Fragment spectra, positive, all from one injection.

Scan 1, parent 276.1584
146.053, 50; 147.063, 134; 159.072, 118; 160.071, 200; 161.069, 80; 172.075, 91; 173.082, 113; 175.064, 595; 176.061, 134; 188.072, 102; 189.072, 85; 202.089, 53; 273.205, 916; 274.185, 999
Ion formula probably C16H22NO3+. A better scan would help confirm this. Some main peaks are unassigned, so the spectrum may be mixed. Elutes at 263 s.

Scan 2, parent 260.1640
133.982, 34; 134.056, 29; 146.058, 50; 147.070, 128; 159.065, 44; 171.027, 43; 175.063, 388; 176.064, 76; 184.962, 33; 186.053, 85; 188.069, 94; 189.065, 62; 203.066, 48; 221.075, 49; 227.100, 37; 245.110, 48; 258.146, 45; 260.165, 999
[M+H]+ of C16H21NO2; a weak lead is 2-heptyl-3-hydroxy-4(1H)-Quinolone, CCCCCCCc1nc2ccccc2c(O)c1O or something close to it. Elutes at 340 s.

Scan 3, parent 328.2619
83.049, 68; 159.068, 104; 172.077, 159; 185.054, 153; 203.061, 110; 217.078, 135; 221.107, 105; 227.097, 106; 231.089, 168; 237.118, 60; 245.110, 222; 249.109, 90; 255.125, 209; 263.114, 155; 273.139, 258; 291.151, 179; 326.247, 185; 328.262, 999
Ion formula probably C22H34NO+. A better scan would help confirm this. Some main peaks are unassigned, so the spectrum may be mixed. Elutes at 344 s.

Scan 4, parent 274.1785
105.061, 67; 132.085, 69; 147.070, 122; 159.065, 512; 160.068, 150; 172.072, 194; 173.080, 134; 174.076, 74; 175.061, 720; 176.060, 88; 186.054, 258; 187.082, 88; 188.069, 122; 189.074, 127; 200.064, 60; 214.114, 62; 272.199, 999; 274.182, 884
Ion formula probably C17H24NO2+. A better scan would help confirm this. Some main peaks are unassigned, so the spectrum may be mixed. Elutes at 292 s.

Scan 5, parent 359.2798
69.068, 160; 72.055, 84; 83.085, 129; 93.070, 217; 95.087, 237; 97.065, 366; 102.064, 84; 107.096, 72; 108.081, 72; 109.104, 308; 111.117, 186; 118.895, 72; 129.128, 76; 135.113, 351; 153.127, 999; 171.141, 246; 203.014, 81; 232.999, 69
Ion formula probably C20H39O5+. Confidence 0.83. Elutes at 316 s.
Chance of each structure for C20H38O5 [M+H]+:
- 3-(10-hydroxydecanoyloxy)decanoic acid, CCCCCCCC(CC(=O)O)OC(=O)CCCCCCCCCO, p=0.06
- 10-(10-hydroxydecanoyloxy)decanoic acid, O=C(O)CCCCCCCCCOC(=O)CCCCCCCCCO (in silico), p=0.04
- other, p=0.90
Peak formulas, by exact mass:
- 69.068 C5H9+
- 83.085 C6H11+
- 93.070 C7H9+
- 95.087 C7H11+
- 97.065 C6H9O+
- 111.117 C8H15+
- 129.128 C8H17O+
- 153.127 C10H17O+

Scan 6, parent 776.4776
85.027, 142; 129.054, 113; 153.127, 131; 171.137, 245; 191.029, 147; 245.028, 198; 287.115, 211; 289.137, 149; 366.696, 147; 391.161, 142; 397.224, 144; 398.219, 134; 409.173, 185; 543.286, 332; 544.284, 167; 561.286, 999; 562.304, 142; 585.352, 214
Ion formula probably C39H70NO14+. Confidence 0.58. Elutes at 313 s.
Peak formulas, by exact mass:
- 85.027 C4H5O2+
- 129.054 C6H9O3+
- 153.127 C10H17O+
- 171.137 C10H19O2+
- 245.028 C9H9O8+
- 391.161 C17H27O10+
- 397.224 C21H33O7+
- 398.219 C20H32NO7+
- 409.173 C17H29O11+
- 561.286 C27H45O12+
- 562.304 C23H48NO14+
- 585.352 C27H53O13+ loss of C12H17NO

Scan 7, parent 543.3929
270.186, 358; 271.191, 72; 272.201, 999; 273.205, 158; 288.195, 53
Ion formula probably C36H51N2O2+. Confidence 0.82. Elutes at 273 s.
Peak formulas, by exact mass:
- 270.186 C18H24NO+
- 272.201 C18H26NO+
- 288.195 C18H26NO2+

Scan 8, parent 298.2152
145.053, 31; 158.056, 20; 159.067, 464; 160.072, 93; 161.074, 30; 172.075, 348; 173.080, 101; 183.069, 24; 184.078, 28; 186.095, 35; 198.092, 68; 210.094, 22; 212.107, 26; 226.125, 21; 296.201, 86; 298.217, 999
[M+H]+ of C20H27NO; a weak lead is CCCCCCCCC=CCc1cc(=O)c2ccccc2[nH]1 or something close to it. Confidence 0.51. Elutes at 275 s.
Chance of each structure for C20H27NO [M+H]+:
- CCCCCCCCC=CCc1cc(=O)c2ccccc2[nH]1, p=0.51
- 2-[(E)-dec-1-enyl]-1-methylquinolin-4-one, CCCCCCCCC=Cc1cc(=O)c2ccccc2n1C, p=0.06
- 2-octyl-1-prop-1-enylquinolin-4-one, CC=Cn1c(CCCCCCCC)cc(=O)c2ccccc21, p=0.04
- other, p=0.39
Peak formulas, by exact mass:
- 172.075 C11H10NO+ loss of C9H18
- 198.092 C13H12NO+ loss of C7H16
- 212.107 C14H14NO+ loss of C6H14
- 298.217 precursor

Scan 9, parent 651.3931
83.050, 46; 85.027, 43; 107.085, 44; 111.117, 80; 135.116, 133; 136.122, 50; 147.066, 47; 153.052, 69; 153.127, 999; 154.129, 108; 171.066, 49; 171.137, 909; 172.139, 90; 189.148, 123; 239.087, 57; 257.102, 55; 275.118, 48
[M+H]+ of C32H58O13; a weak lead is Rha-Rha-C10-C10, CCCCCCCC(CC(=O)O)OC(=O)CC(CCCCCCC)OC1OC(C)C(O)C(O)C1OC1OC(C)C(O)C(O)C1O or something close to it. Confidence 0.61. Elutes at 294 s.
Chance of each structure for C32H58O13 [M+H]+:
- Rha-Rha-C10-C10, CCCCCCCC(CC(=O)O)OC(=O)CC(CCCCCCC)OC1OC(C)C(O)C(O)C1OC1OC(C)C(O)C(O)C1O, p=0.61
- CCCCCCCC(CC(=O)O)OC(=O)CC(CCCCCCC)OC1OC(C)C(O)C(OC2OC(C)C(O)C(O)C2O)C1O, p=0.12
- other, p=0.27
Peak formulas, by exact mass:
- 83.050 C5H7O+
- 85.027 C4H5O2+
- 107.085 C8H11+
- 111.117 C8H15+
- 135.116 C10H15+
- 147.066 C6H11O4+
- 153.127 C10H17O+
- 171.066 C8H11O4+
- 171.137 C10H19O2+
- 189.148 C10H21O3+
- 239.087 C19H11+
- 257.102 C12H17O6+

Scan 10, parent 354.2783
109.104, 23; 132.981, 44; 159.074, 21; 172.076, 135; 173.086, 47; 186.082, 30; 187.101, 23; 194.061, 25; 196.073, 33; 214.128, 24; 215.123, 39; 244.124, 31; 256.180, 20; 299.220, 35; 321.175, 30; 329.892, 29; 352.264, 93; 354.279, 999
Ion formula probably C24H36NO+. A better scan would help confirm this. Elutes at 350 s.

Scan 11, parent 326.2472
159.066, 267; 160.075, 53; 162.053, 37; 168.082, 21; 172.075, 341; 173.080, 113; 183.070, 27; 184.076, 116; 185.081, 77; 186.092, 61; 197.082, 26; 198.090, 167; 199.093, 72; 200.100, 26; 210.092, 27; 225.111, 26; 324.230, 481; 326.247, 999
Likely formula C22H31NO ([M+H]+, ion C22H32NO+). Elutes at 313 s.

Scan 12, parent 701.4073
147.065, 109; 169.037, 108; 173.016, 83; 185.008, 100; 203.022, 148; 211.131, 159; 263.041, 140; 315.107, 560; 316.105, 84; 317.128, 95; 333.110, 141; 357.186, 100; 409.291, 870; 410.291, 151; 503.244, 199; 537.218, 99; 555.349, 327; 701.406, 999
Ion formula probably C34H62NaO13+. Confidence 0.57. Elutes at 321 s.
Peak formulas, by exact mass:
- 147.065 C6H11O4+
- 185.008 C7H5O6+
- 263.041 C9H11O9+
- 555.349 C28H52NaO9+ loss of C6H10O4
- 701.406 precursor

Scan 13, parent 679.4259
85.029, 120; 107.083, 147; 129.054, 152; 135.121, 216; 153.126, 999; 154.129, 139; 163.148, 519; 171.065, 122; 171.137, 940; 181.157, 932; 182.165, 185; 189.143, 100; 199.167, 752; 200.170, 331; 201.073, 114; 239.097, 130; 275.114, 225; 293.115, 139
[M+H]+ of C34H62O13; a weak lead is CCCCCCCCCC(CC(=O)OC(CCCCCCC)CC(=O)O)OC1OC(C)C(O)C(O)C1OC1OC(C)C(O)C(O)C1O or something close to it. Confidence 0.51. Elutes at 324 s.
Chance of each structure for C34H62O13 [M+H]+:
- CCCCCCCCCC(CC(=O)OC(CCCCCCC)CC(=O)O)OC1OC(C)C(O)C(O)C1OC1OC(C)C(O)C(O)C1O, p=0.17
- CCCCCCCCCC(CC(=O)O)OC(=O)CC(CCCCCCC)OC1OC(C)C(O)C(O)C1OC1OC(C)C(O)C(O)C1O, p=0.14
- other, p=0.69
Peak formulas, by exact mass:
- 85.029 C4H5O2+
- 129.054 C6H9O3+
- 153.126 C10H17O+
- 163.148 C12H19+
- 171.065 C8H11O4+
- 171.137 C10H19O2+
- 181.157 C12H21O+
- 199.167 C12H23O2+
- 275.114 C12H19O7+
- 293.115 C19H17O3+

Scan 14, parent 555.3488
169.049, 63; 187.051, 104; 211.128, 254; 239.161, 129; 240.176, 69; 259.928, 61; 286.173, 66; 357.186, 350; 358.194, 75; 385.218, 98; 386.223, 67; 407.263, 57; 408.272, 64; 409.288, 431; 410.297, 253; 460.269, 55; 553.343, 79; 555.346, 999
Ion formula probably C28H52NaO9+. A better scan would help confirm this. Confidence 0.68. Elutes at 340 s.
Chance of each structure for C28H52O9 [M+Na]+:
- CCCCCCCCCC(CC(=O)O)OC(=O)CC(CCCCCCC)OC1OC(C)C(O)C(O)C1O, p=0.26
- CCCCCCCCCC(CC(=O)OC(CCCCCCC)CC(=O)O)OC1OC(C)C(O)C(O)C1O, p=0.09
- other, p=0.65
Peak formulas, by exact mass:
- 239.161 C12H24NaO3+
- 357.186 C16H30NaO7+ loss of C12H22O2
- 407.263 C20H39O8+ loss of C8H13NaO
- 409.288 C22H42NaO5+ loss of C6H10O4

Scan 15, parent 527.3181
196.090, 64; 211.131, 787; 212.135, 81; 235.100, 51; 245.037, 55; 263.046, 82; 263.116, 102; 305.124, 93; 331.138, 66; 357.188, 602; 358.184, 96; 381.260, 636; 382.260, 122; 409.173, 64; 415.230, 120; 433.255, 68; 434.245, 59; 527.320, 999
[M+Na]+ of C26H48O9; a weak lead is Rha-C10-C10, CCCCCCCC(CC(=O)O)OC(=O)CC(CCCCCCC)OC1OC(C)C(O)C(O)C1O or something close to it. Confidence 0.60. Elutes at 306 s.
Chance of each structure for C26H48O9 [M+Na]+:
- Rha-C10-C10, CCCCCCCC(CC(=O)O)OC(=O)CC(CCCCCCC)OC1OC(C)C(O)C(O)C1O, p=0.60
- CC1OC(OCCCCCCCCCC(=O)OCCCCCCCCCC(=O)O)C(O)C(O)C1O, p=0.05
- CCCCCCCCC(OC(=O)CC(CCCCCCC)OC1OC(C)C(O)C(O)C1O)C(=O)O, p=0.04
- other, p=0.31
Peak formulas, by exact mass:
- 263.116 C11H19O7+
- 381.260 C20H38NaO5+ loss of C6H10O4
- 527.320 precursor

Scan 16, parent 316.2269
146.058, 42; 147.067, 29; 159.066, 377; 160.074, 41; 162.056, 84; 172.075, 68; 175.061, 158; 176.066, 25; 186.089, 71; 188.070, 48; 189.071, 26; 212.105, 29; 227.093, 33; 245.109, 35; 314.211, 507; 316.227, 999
Likely formula C20H29NO2 ([M+H]+, ion C20H30NO2+). Confidence 0.96. Elutes at 306 s.
Chance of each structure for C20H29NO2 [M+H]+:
- 1-hydroxy-2-undecylquinolin-4-one, CCCCCCCCCCCc1cc(=O)c2ccccc2n1O, p=0.50
- 3-hydroxy-2-undecyl-1H-quinolin-4-one, CCCCCCCCCCCc1[nH]c2ccccc2c(=O)c1O, p=0.07
- 2-decyl-1-hydroxy-3-methylquinolin-4-one, CCCCCCCCCCc1c(C)c(=O)c2ccccc2n1O, p=0.04
- other, p=0.39
Peak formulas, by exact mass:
- 160.074 C10H10NO+ loss of C10H20O
- 162.056 C9H8NO2+ loss of C11H22
- 172.075 C11H10NO+ loss of C9H20O
- 188.070 C11H10NO2+ loss of C9H20
- 316.227 precursor

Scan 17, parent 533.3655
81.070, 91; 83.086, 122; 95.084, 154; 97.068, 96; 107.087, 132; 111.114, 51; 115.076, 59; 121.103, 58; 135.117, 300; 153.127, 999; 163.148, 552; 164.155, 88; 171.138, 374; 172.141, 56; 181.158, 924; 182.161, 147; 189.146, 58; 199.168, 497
[M+H]+ of C28H52O9; a weak lead is CCCCCCCCCC(CC(=O)OC(CCCCCCC)CC(=O)O)OC1OC(C)C(O)C(O)C1O or something close to it. Likely class: Fatty Acyls. Confidence 0.52. Elutes at 348 s.
Chance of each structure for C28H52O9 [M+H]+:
- CCCCCCCCCC(CC(=O)OC(CCCCCCC)CC(=O)O)OC1OC(C)C(O)C(O)C1O, p=0.26
- CCCCCCCCCC(CC(=O)O)OC(=O)CC(CCCCCCC)OC1OC(C)C(O)C(O)C1O, p=0.18
- other, p=0.56
Peak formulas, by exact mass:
- 81.070 C6H9+
- 83.086 C6H11+
- 95.084 C7H11+
- 107.087 C8H11+
- 115.076 C6H11O2+
- 121.103 C9H13+
- 135.117 C10H15+
- 153.127 C10H17O+
- 163.148 C12H19+
- 171.138 C10H19O2+
- 181.158 C12H21O+
- 189.146 C10H21O3+
- 199.168 C12H23O2+

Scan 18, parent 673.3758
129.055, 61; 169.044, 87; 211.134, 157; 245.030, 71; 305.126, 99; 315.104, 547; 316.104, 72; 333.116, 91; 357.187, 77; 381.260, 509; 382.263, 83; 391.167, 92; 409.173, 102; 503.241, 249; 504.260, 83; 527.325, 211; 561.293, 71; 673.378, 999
[M+Na]+ of C32H58O13; a weak lead is Rha-Rha-C10-C10, CCCCCCCC(CC(=O)O)OC(=O)CC(CCCCCCC)OC1OC(C)C(O)C(O)C1OC1OC(C)C(O)C(O)C1O or something close to it. Likely class: Fatty Acyls. Confidence 0.62. Elutes at 296 s.
Chance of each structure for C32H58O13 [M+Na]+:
- Rha-Rha-C10-C10, CCCCCCCC(CC(=O)O)OC(=O)CC(CCCCCCC)OC1OC(C)C(O)C(O)C1OC1OC(C)C(O)C(O)C1O, p=0.62
- CCCCCCCC(CC(=O)O)OC(=O)CC(CCCCCCC)OC1OC(C)C(O)C(OC2OC(C)C(O)C(O)C2O)C1O, p=0.06
- CCCCCCCC(CC(=O)O)OC(=O)CC(CCCCCCC)OC1(OC2OC(C)C(O)C(O)C2O)COC(C)C(O)C1O, p=0.05
- CCCCCC(C)C(CC(=O)O)OC(=O)CC(OC1OC(C)C(O)C(O)C1OC1OC(C)C(O)C(O)C1O)C(C)CCCCC, p=0.04
- other, p=0.23
Peak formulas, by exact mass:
- 129.055 C6H9O3+
- 211.134 C12H19O3+
- 409.173 C17H29O11+
- 503.241 C22H40NaO11+ loss of C10H18O2
- 673.378 precursor

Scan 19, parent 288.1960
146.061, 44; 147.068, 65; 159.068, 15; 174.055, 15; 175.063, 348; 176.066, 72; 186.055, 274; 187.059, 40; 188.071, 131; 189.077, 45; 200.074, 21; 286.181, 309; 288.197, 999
Ion formula C18H26NO2+; adduct and structure open. Elutes at 304 s.

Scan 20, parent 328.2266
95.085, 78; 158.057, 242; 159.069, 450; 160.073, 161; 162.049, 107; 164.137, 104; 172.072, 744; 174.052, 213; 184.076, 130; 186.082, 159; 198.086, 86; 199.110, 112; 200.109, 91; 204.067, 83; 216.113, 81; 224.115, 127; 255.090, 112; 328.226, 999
Ion formula C21H30NO2+; adduct and structure open. Some main peaks are unassigned, so the spectrum may be mixed. Elutes at 303 s.

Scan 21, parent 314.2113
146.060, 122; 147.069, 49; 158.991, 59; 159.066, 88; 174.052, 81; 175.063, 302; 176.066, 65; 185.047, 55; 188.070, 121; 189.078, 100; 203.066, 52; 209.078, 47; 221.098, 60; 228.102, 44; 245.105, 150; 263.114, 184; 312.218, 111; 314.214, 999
Likely formula C20H27NO2 ([M+H]+, ion C20H28NO2+). Elutes at 319 s.

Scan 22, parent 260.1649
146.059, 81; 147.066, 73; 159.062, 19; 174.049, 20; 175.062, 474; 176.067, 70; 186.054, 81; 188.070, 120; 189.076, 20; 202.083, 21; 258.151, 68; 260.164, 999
Likely formula C16H21NO2 ([M+H]+, ion C16H22NO2+). Confidence 0.77. Elutes at 281 s.
Chance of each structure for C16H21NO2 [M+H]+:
- 2-heptyl-3-hydroxy-4(1H)-Quinolone, CCCCCCCc1nc2ccccc2c(O)c1O, p=0.38
- other, p=0.62
Peak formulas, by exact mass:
- 146.059 C9H8NO+ loss of C7H14O
- 188.070 C11H10NO2+ loss of C5H12
- 260.164 precursor

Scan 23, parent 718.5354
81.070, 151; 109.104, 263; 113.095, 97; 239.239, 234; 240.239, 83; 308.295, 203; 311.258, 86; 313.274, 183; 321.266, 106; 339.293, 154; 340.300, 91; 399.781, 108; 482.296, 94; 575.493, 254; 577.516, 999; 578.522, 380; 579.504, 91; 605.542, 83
Likely formula C39H76NO8P ([M+H]+, ion C39H77NO8P+). Confidence 0.97. Elutes at 358 s.
Peak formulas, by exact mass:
- 81.070 C6H9+
- 113.095 C7H13O+
- 239.239 C16H31O+
- 308.295 C20H38NO+
- 311.258 C19H35O3+
- 313.274 C19H37O3+
- 340.300 C24H38N+
- 577.516 C37H69O4+ loss of C2H8NO4P
- 579.504 C36H67O5+ loss of C3H10NO3P

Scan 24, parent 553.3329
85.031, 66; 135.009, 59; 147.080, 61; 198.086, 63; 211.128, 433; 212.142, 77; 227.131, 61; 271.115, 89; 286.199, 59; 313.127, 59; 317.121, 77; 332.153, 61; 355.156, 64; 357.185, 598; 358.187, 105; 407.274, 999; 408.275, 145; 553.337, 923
Likely formula C28H50O9 ([M+Na]+, ion C28H50NaO9+). A better scan would help confirm this. Confidence 0.87. Elutes at 329 s.
Chance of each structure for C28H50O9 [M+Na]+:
- CCCCCCC=CCC(CC(=O)OC(CCCCCCC)CC(=O)O)OC1OC(C)C(O)C(O)C1O, p=0.16
- CCCCCCCC=CC(CC(=O)O)OC(=O)CC(CCCCCCC)OC1OC(C)C(O)C(O)C1O (in silico), p=0.05
- other, p=0.79
Peak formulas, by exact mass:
- 147.080 C10H11O+
- 357.185 C16H30NaO7+ loss of C12H20O2
- 407.274 C22H40NaO5+ loss of C6H10O4
- 553.337 precursor

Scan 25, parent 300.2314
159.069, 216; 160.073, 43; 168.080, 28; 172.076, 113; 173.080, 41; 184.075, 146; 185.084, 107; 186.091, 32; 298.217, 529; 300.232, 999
Ion formula C20H30NO+; adduct and structure open. Elutes at 304 s.

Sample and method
Source: Pseudomonas aeruginosa
Mass spectrometer: microTOF LC
Genotype: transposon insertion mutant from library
Strain: PA14
Extract: ethyl acetate/methanol
Data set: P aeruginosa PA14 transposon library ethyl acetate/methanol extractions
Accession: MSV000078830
